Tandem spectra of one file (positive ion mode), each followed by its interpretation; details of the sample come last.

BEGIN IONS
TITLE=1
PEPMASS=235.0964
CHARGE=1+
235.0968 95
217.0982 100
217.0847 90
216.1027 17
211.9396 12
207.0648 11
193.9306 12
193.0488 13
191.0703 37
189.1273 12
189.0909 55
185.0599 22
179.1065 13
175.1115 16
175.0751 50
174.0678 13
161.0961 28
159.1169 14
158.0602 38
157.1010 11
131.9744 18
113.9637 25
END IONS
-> C13H15O4+; most likely C13H14O4 as [M+H]+. No structure assigned. Retention 49 s.

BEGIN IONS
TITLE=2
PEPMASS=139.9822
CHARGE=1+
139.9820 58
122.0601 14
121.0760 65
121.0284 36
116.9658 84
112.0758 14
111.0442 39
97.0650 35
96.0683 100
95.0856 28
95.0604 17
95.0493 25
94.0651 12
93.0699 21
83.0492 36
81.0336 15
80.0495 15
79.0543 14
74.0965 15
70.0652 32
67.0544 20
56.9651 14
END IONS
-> Formula: undetermined. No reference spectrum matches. Retention 50 s.

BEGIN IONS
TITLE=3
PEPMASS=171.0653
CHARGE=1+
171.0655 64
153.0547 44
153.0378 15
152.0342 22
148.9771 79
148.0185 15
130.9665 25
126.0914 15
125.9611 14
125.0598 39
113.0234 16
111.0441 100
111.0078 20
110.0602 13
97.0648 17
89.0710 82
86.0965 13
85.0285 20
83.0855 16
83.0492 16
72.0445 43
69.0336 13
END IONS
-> Precursor loses H2O to 153.0547, CH2O2 to 125.0598, C2H4O2 to 111.0441, C2H2O3 to 97.0648. Low-mass fragments fit 153.0547 C8H9O3+, 125.0598 C7H9O2+, 113.0234 C5H5O3+, 111.0441 C6H7O2+, 111.0078 C5H3O3+, 110.0602 C6H8NO+, 97.0648 C6H9O+, 89.0710 C3H9N2O+, 85.0285 C4H5O2+, 83.0855 C6H11+, 83.0492 C5H7O+, 69.0336 C4H5O+. Formula: undetermined. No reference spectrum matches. Retention 53 s.

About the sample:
Species: Alternaria
MS platform: Q Exactive
Preparation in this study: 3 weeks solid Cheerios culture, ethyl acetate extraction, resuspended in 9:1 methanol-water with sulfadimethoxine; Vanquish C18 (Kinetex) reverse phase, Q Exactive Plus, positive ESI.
Material: fungal culture extract
Time: 3 weeks
Extract: ethyl acetate
Method: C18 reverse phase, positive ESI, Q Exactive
Project: Chemical and Genetic Fungal Diversity
